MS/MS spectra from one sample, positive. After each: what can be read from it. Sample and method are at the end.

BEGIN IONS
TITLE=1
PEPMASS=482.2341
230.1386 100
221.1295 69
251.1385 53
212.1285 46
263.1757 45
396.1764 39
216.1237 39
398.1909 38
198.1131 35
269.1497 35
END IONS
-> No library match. No formula scored well. Eluted at 0.8 min.

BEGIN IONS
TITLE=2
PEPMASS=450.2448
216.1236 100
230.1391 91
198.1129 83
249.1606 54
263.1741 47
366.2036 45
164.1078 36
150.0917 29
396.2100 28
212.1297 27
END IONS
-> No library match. No formula scored well. Small ions: 150.0917 C9H12NO+. Eluted at 0.9 min.

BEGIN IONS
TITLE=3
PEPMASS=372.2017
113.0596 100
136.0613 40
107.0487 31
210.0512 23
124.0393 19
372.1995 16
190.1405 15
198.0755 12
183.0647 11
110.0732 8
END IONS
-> Ion formula probably C18H30NO7+. Estimated probability 0.54. Eluted at 0.7 min.
Peak assignments: 372.1995 C18H30NO7+ (precursor); 198.0755 C9H12NO4+ (loss of C9H18O3); 183.0647 C9H11O4+ (loss of C9H19NO3); 136.0613 C4H10NO4+; 124.0393 C6H6NO2+; 113.0596 C6H9O2+; 107.0487 C7H7O+

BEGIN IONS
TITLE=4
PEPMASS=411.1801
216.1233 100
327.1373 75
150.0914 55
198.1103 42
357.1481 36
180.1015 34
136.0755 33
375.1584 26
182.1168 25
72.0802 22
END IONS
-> Ion C16H31N2O8S+, likely [M+H]+ of C16H30N2O8S; structure open. Estimated probability 0.86. Eluted at 0.9 min.
Ranked candidates for C16H30N2O8S [M+H]+: CSCCC(NC(=O)C(NCC(=O)C(O)C(O)C(O)CO)C(C)C)C(=O)O (in silico), p=0.09; CSCCC(NC(=O)C(NCC1(O)OCC(O)C(O)C1O)C(C)C)C(=O)O (in silico), p=0.04; something else, p=0.87
Peak assignments: 375.1584 C16H27N2O6S+ (loss of 2 H2O); 357.1481 C16H25N2O5S+ (loss of 3 H2O); 327.1373 C15H23N2O4S+ (loss of CH8O4); 216.1233 C10H18NO4+ (loss of C6H13NO4S); 182.1168 C10H16NO2+; 180.1015 C10H14NO2+; 150.0914 C9H12NO+; 136.0755 C8H10NO+; 72.0802 C4H10N+

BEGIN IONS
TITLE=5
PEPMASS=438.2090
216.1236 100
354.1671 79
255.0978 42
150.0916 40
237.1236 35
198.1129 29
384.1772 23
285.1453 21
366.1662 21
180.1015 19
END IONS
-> Ion C17H32N3O10+, likely [M+H]+ of C17H31N3O10; structure open. Class: Carboxylic acids and derivatives. Estimated probability 0.86. Eluted at 0.5 min.
Ranked candidates for C17H31N3O10 [M+H]+: CC(NC(=O)C(CO)NC(=O)C(NCC(=O)C(O)C(O)C(O)CO)C(C)C)C(=O)O (in silico), p=0.17; something else, p=0.83
Peak assignments: 384.1772 C17H26N3O7+ (loss of 3 H2O); 366.1662 C17H24N3O6+ (loss of H8O4); 354.1671 C16H24N3O6+ (loss of CH8O4); 285.1453 C13H21N2O5+ (loss of C4H11NO5); 237.1236 C12H17N2O3+; 216.1236 C10H18NO4+; 198.1129 C10H16NO3+; 180.1015 C10H14NO2+; 150.0916 C9H12NO+

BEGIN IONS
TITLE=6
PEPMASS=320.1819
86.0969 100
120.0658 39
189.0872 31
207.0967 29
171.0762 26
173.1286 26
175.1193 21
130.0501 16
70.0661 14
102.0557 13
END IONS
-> [M+H]+ of C13H25N3O6; a weak lead is Ile-Ser-Thr, CCC(C)C(N)C(=O)NC(CO)C(=O)NC(C(=O)O)C(C)O or something close to it. Class: Polypeptides. Estimated probability 0.51. Eluted at 0.6 min.
Ranked candidates for C13H25N3O6 [M+H]+: Ile-Ser-Thr, CCC(C)C(N)C(=O)NC(CO)C(=O)NC(C(=O)O)C(C)O, p=0.40; something else, p=0.60
Peak assignments: 207.0967 C7H15N2O5+ (loss of C6H11NO); 189.0872 C7H13N2O4+ (loss of C6H13NO2); 173.1286 C8H17N2O2+ (loss of C5H9NO4); 171.0762 C7H11N2O3+ (loss of C6H15NO3); 130.0501 C5H8NO3+ (loss of C8H18N2O3); 120.0658 C4H10NO3+; 102.0557 C4H8NO2+; 86.0969 C5H12N+; 70.0661 C4H8N+

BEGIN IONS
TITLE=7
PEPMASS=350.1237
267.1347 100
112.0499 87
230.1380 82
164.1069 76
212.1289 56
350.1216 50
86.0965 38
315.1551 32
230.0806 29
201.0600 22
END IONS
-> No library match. No formula scored well. Small ions: 164.1069 C10H14NO+, 86.0965 C5H12N+. Often a marker: 86.0965 (leucine or isoleucine immonium); isomers are possible. Eluted at 0.6 min.

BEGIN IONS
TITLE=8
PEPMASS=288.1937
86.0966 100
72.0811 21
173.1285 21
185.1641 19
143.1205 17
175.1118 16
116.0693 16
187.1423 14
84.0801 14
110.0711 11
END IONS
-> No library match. No formula scored well. Small ions: 173.1285 C8H17N2O2+, 110.0711 C5H8N3+, 86.0966 C5H12N+, 72.0811 C4H10N+. Often a marker: 86.0966 (leucine or isoleucine immonium); isomers are possible. Eluted at 0.8 min.

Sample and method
Source given for the study: food metagenome
Mass spectrometer: maXis
Study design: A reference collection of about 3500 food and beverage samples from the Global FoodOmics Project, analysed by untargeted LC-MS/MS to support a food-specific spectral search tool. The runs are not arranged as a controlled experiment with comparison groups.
Material: food and beverage
Method: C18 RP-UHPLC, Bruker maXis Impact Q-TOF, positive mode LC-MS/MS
Extract: ethanol
Project: Global Foodomics dataset 3500
Repository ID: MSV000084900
